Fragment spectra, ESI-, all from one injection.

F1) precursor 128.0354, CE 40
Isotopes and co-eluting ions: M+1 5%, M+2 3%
60.8858 2
82.0301 4 C4H4NO-
128.0354 100 C5H6NO3- precursor
Identity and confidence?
Best ion formula, uncertain: C5H6NO3-. A better scan would help confirm this. It comes off at 1.8 min.

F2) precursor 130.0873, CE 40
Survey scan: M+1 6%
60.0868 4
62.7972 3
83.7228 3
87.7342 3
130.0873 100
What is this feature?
Composition C6H12NO2-; not identified further. A better scan would help confirm this. It comes off at 1.9 min.

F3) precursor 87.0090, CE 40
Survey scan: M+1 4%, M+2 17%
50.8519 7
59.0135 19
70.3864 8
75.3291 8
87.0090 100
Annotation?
Composition C3H3O3-; not identified further. A better scan would help confirm this. It comes off at 1.6 min.

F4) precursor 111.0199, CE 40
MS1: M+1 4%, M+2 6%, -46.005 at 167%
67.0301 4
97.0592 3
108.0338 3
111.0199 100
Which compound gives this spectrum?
Composition C4H3N2O2-; not identified further. It comes off at 1.6 min.

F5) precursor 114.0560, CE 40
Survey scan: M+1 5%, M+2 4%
52.0494 1
65.9990 2 C3NO-
71.0501 2 C4H7O-
72.0090 3 C2H2NO2-
86.0253 3 C3H4NO2-
101.0972 2
110.1404 2
114.0560 100 C5H8NO2- precursor
Best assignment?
Likely formula C5H9NO2 ([M-H]-, ion C5H8NO2-). It comes off at 1.6 min.

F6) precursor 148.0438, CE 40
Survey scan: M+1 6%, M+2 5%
70.0298 74 C3H4NO-
72.0455 24 C3H6NO-
86.0250 10 C3H4NO2-
88.0405 23 C3H6NO2-
100.0403 15 C4H6NO2-
120.0666 100
121.1137 7
148.0430 13 C5H10NO2S- precursor
Annotation?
Composition C5H10NO2S-; not identified further. Class: Carboxylic acids and derivatives. It comes off at 1.6 min.

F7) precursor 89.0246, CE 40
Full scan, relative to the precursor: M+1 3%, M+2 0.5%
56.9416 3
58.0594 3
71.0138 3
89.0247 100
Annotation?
Composition C3H5O3-; not identified further. A better scan would help confirm this. It comes off at 1.9 min.

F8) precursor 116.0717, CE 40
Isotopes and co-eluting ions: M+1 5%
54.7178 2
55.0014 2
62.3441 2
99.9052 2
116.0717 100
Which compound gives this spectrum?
Composition C5H10NO2-; not identified further. A better scan would help confirm this. It comes off at 1.8 min.

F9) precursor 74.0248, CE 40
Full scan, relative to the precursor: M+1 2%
57.9529 1
57.9933 13 CNO2-
63.6614 2
64.1003 1
74.0248 100 C2H4NO2- precursor
Which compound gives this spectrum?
Likely formula C2H5NO2 ([M-H]-, ion C2H4NO2-). Class: Carboxylic acids and derivatives. A better scan would help confirm this. It comes off at 1.6 min.
Structure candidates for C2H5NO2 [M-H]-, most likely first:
- Acetohydroxamic acid, CC(=O)NO, p=0.39
- Glycine, NCC(=O)O, p=0.07
- 1-(hydroxyamino)ethenol, C=C(O)NO, p=0.04
- something else, p=0.50

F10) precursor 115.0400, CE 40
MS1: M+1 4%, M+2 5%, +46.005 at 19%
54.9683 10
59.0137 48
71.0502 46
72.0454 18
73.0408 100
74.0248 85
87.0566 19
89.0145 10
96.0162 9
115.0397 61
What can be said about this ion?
Composition C5H7O3-; not identified further. It comes off at 1.7 min.

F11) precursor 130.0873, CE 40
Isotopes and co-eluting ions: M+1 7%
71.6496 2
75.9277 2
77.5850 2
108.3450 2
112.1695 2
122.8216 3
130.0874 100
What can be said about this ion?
Composition C6H12NO2-; not identified further. A better scan would help confirm this. It comes off at 1.7 min.

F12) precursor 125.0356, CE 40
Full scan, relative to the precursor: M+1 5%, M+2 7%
57.9980 4
65.9986 6 C3NO-
69.0346 5 C4H5O-
82.0302 5 C4H4NO-
97.0293 5
125.0357 100 C5H5N2O2- precursor
Identity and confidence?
Likely formula C5H6N2O2 ([M-H]-, ion C5H5N2O2-). It comes off at 1.9 min.
Structure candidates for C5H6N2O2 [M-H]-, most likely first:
- 6-methyl-1H-pyrimidine-2,4-dione, Cc1cc(=O)[nH]c(=O)[nH]1, p=0.34
- Thymine, Cc1cnc(O)nc1O, p=0.04
- 4,5-dimethyl-1-oxidoimidazol-1-ium-2-one, CC1=NC(=O)[N+]([O-])=C1C, p=0.03
- something else, p=0.59

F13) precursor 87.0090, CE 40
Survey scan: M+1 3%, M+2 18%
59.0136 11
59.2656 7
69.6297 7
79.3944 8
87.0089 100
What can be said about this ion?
Composition C3H3O3-; not identified further. A better scan would help confirm this. It comes off at 1.8 min.

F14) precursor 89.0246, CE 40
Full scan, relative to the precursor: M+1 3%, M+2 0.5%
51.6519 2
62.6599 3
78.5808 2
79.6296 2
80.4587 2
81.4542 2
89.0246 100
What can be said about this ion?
Best ion formula, uncertain: C3H5O3-. A better scan would help confirm this. It comes off at 1.7 min.

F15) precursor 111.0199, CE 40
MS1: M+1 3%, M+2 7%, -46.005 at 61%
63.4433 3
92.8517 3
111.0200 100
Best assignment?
Composition C4H3N2O2-; not identified further. A better scan would help confirm this. It comes off at 1.8 min.

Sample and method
Source: Mus musculus
MS platform: Thermo Q Exactive Orbitrap
Run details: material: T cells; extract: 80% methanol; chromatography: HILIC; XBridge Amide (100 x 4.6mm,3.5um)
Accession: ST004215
